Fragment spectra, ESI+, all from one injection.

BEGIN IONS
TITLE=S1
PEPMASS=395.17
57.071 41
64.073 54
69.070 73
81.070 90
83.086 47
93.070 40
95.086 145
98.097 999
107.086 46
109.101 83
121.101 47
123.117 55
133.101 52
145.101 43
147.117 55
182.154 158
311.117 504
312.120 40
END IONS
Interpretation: Low-mass fragments fit 147.117 C11H15+, 133.101 C10H13+, 123.117 C9H15+, 109.101 C8H13+, 98.097 C6H12N+, 95.086 C7H11+, 81.070 C6H9+, 69.070 C5H9+. Formula: undetermined. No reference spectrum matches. Observed at 460 s.

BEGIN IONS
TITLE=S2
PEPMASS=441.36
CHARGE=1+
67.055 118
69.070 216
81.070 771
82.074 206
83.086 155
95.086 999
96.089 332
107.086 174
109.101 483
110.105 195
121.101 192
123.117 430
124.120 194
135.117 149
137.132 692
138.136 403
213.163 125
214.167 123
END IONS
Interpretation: Low-mass fragments fit 137.132 C10H17+, 135.117 C10H15+, 123.117 C9H15+, 121.101 C9H13+, 109.101 C8H13+, 107.086 C8H11+, 95.086 C7H11+, 83.086 C6H11+, 81.070 C6H9+, 69.070 C5H9+, 67.055 C5H7+. Formula: undetermined. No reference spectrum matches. Observed at 460 s.

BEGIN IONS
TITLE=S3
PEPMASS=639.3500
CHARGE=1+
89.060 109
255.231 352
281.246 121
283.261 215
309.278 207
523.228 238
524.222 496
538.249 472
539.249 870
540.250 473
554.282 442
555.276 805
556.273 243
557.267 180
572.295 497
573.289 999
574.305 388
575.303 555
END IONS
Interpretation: Low-mass fragments fit 89.060 C4H9O2+. Formula: undetermined. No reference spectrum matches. Observed at 461 s.

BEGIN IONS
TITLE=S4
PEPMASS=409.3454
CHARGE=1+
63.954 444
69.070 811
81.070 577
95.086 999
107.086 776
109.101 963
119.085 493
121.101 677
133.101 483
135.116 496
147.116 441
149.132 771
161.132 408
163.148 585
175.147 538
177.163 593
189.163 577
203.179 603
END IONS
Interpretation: Low-mass fragments fit 149.132 C11H17+, 135.116 C10H15+, 121.101 C9H13+, 119.085 C9H11+, 109.101 C8H13+, 107.086 C8H11+, 95.086 C7H11+, 81.070 C6H9+, 69.070 C5H9+. Formula: undetermined. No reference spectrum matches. Observed at 461 s.

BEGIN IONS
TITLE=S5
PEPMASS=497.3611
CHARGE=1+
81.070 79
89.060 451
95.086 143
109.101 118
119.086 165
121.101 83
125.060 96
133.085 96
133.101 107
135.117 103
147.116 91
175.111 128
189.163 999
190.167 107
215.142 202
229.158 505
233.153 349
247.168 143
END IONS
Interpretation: Low-mass fragments fit 135.117 C10H15+, 133.101 C10H13+, 125.060 C7H9O2+, 121.101 C9H13+, 119.086 C9H11+, 109.101 C8H13+, 95.086 C7H11+, 89.060 C4H9O2+, 81.070 C6H9+. Formula: undetermined. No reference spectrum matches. Observed at 461 s.

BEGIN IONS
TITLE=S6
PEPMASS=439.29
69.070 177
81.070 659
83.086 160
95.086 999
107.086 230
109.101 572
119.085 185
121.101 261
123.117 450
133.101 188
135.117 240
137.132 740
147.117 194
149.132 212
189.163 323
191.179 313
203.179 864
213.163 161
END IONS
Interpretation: Low-mass fragments fit 149.132 C11H17+, 147.117 C11H15+, 137.132 C10H17+, 135.117 C10H15+, 133.101 C10H13+, 123.117 C9H15+, 121.101 C9H13+, 119.085 C9H11+, 109.101 C8H13+, 107.086 C8H11+, 95.086 C7H11+, 83.086 C6H11+, 81.070 C6H9+, 69.070 C5H9+. Formula: undetermined. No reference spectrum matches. Observed at 462 s.

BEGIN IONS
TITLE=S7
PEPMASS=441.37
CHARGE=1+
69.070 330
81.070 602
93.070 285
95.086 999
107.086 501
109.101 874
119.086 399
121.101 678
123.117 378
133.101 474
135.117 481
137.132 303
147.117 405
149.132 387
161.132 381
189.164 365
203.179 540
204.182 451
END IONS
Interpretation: Low-mass fragments fit 161.132 C12H17+, 149.132 C11H17+, 147.117 C11H15+, 137.132 C10H17+, 135.117 C10H15+, 133.101 C10H13+, 123.117 C9H15+, 121.101 C9H13+, 119.086 C9H11+, 109.101 C8H13+, 107.086 C8H11+, 95.086 C7H11+, 93.070 C7H9+, 81.070 C6H9+, 69.070 C5H9+. Formula: undetermined. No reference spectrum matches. Observed at 463 s.

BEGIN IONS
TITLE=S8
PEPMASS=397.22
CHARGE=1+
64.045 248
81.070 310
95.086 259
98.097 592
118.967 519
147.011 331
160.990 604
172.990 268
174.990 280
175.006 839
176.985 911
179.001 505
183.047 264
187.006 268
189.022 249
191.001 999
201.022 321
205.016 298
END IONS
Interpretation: Low-mass fragments fit 98.097 C6H12N+, 95.086 C7H11+, 81.070 C6H9+. Formula: undetermined. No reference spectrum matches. Observed at 464 s.

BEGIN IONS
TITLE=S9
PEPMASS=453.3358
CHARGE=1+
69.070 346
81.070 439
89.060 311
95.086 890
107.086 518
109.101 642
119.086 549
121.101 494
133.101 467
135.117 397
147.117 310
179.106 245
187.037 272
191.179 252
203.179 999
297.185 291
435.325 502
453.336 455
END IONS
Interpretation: Low-mass fragments fit 147.117 C11H15+, 135.117 C10H15+, 133.101 C10H13+, 121.101 C9H13+, 119.086 C9H11+, 109.101 C8H13+, 107.086 C8H11+, 95.086 C7H11+, 89.060 C4H9O2+, 81.070 C6H9+, 69.070 C5H9+. Formula: undetermined. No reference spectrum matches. Observed at 464 s.

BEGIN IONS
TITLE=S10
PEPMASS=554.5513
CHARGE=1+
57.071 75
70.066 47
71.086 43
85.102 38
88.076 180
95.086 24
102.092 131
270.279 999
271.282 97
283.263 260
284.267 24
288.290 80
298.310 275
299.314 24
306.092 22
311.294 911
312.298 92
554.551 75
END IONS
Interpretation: Low-mass fragments fit 102.092 C5H12NO+, 88.076 C4H10NO+, 57.071 C4H9+. Formula: undetermined. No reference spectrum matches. Observed at 464 s.

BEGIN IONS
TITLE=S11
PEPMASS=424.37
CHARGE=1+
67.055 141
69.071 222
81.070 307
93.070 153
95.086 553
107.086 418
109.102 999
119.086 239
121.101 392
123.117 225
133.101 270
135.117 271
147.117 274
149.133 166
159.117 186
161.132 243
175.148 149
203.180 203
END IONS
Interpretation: Low-mass fragments fit 161.132 C12H17+, 159.117 C12H15+, 149.133 C11H17+, 147.117 C11H15+, 135.117 C10H15+, 133.101 C10H13+, 123.117 C9H15+, 121.101 C9H13+, 119.086 C9H11+, 109.102 C8H13+, 107.086 C8H11+, 95.086 C7H11+, 93.070 C7H9+, 81.070 C6H9+, 69.071 C5H9+, 67.055 C5H7+. Formula: undetermined. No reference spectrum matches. Observed at 464 s.

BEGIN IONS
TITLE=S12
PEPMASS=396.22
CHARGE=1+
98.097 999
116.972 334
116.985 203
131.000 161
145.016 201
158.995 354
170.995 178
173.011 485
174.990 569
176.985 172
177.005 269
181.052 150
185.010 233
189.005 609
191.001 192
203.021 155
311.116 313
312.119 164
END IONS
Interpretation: Likely calcium adduct ion: CaC15H38N3O4S+. (p = 0.65). Observed at 465 s.

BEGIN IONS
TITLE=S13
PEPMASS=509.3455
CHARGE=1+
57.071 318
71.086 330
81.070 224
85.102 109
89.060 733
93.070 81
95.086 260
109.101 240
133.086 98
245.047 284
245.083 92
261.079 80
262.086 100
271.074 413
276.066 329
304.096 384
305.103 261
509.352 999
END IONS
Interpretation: Low-mass fragments fit 133.086 C6H13O3+, 109.101 C8H13+, 95.086 C7H11+, 93.070 C7H9+, 89.060 C4H9O2+, 85.102 C6H13+, 81.070 C6H9+, 71.086 C5H11+. Formula: undetermined. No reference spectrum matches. Observed at 465 s.

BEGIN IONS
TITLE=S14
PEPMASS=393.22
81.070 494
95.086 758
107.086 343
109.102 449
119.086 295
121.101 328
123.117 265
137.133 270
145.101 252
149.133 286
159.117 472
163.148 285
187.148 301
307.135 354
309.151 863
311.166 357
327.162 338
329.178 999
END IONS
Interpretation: Low-mass fragments fit 163.148 C12H19+, 159.117 C12H15+, 149.133 C11H17+, 145.101 C11H13+, 137.133 C10H17+, 123.117 C9H15+, 121.101 C9H13+, 119.086 C9H11+, 109.102 C8H13+, 107.086 C8H11+, 95.086 C7H11+, 81.070 C6H9+. Formula: undetermined. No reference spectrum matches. Observed at 465 s.

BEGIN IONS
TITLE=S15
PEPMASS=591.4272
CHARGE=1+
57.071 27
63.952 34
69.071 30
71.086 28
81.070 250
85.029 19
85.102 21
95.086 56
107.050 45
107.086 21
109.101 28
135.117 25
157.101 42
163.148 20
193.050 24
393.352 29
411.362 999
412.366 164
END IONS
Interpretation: Low-mass fragments fit 95.086 C7H11+, 81.070 C6H9+. Formula: undetermined. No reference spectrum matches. Observed at 465 s.

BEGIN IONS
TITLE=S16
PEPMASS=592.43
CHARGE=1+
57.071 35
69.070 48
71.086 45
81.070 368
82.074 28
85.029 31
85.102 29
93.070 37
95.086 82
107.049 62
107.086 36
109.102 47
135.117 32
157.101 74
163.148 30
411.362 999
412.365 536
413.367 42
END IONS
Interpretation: [M+H]+ of C35H58O7; a weak lead is CCC(CCC(C)C1CCC2C3C(=O)C=C4CC(OC5OC(CO)C(O)C(O)C5O)CCC4(C)C3CCC12C)C(C)C or something close to it. The selected precursor is its M+1 isotope peak. (p = 0.55). Observed at 466 s.

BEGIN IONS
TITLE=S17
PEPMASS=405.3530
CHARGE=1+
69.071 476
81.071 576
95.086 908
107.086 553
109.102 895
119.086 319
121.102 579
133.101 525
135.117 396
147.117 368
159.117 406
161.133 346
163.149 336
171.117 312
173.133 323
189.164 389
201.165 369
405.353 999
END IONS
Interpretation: Low-mass fragments fit 173.133 C13H17+, 171.117 C13H15+, 163.149 C12H19+, 161.133 C12H17+, 159.117 C12H15+, 147.117 C11H15+, 135.117 C10H15+, 133.101 C10H13+, 121.102 C9H13+, 119.086 C9H11+, 109.102 C8H13+, 107.086 C8H11+, 95.086 C7H11+, 81.071 C6H9+, 69.071 C5H9+. Formula: undetermined. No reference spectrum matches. Observed at 467 s.

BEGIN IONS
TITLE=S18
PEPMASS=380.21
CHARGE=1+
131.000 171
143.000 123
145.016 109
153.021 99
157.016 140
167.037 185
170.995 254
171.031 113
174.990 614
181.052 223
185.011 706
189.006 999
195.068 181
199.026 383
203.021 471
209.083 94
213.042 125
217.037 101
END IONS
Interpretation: Likely metal adduct ion. (p = 0.54). Observed at 468 s.

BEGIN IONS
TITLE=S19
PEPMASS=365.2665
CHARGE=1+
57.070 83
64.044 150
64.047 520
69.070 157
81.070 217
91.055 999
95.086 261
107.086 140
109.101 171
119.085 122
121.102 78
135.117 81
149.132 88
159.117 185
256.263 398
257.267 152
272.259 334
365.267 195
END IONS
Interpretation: Low-mass fragments fit 159.117 C12H15+, 149.132 C11H17+, 135.117 C10H15+, 121.102 C9H13+, 109.101 C8H13+, 107.086 C8H11+, 95.086 C7H11+, 91.055 C7H7+, 81.070 C6H9+, 69.070 C5H9+, 57.070 C4H9+. Formula: undetermined. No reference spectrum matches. Observed at 468 s.

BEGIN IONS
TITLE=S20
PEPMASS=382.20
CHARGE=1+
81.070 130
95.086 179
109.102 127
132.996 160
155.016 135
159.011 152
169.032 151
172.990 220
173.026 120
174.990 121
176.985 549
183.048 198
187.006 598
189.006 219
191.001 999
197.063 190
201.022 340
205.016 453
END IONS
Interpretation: Low-mass fragments fit 109.102 C8H13+, 95.086 C7H11+, 81.070 C6H9+. Formula: undetermined. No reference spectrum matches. Observed at 468 s.

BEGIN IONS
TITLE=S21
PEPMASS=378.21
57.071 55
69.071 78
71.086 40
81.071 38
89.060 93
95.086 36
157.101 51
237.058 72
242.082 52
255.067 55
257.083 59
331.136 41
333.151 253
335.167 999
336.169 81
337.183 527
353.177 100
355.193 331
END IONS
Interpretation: Low-mass fragments fit 157.101 C12H13+, 89.060 C4H9O2+, 69.071 C5H9+. Formula: undetermined. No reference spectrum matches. Observed at 468 s.

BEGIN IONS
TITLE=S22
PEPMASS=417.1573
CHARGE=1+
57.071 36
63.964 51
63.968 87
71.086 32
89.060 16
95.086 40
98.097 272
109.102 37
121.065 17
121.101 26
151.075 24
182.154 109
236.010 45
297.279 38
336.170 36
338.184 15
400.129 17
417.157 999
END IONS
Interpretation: Low-mass fragments fit 121.101 C9H13+, 121.065 C8H9O+, 109.102 C8H13+, 98.097 C6H12N+, 95.086 C7H11+, 89.060 C4H9O2+, 71.086 C5H11+. Formula: undetermined. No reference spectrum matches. Observed at 469 s.

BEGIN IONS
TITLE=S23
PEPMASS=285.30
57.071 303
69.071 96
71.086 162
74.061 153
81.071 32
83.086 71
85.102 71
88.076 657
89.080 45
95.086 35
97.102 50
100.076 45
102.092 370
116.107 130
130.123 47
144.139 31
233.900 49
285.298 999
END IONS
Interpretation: Low-mass fragments fit 85.102 C6H13+, 83.086 C6H11+, 74.061 C3H8NO+, 71.086 C5H11+, 69.071 C5H9+. Formula: undetermined. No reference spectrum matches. Observed at 469 s.

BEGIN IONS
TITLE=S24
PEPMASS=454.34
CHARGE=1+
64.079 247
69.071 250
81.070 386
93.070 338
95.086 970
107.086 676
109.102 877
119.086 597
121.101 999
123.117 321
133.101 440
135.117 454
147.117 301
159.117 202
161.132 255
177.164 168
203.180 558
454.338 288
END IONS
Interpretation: The ion is C30H45O3+. The selected precursor is its M+1 isotope peak. (p = 0.93). Observed at 469 s.

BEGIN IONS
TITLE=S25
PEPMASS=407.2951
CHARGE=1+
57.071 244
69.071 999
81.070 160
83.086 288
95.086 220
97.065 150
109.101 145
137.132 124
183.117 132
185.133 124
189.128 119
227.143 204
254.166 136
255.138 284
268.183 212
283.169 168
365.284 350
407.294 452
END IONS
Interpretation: Low-mass fragments fit 137.132 C10H17+, 109.101 C8H13+, 97.065 C6H9O+, 95.086 C7H11+, 83.086 C6H11+, 81.070 C6H9+, 69.071 C5H9+. Formula: undetermined. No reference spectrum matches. Observed at 470 s.

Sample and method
Organism or sample type: Euphorbiaceae
Acquired on: Q-Exactive Plus
Preparation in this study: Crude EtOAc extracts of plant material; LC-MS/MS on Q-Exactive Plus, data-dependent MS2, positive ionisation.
Method: Q-Exactive Plus, ddMS2, positive mode
Material: plant crude extract
Extract: ethyl acetate
Setting: New Caledonia
Project: New Caledonian Euphorbiaceae part2
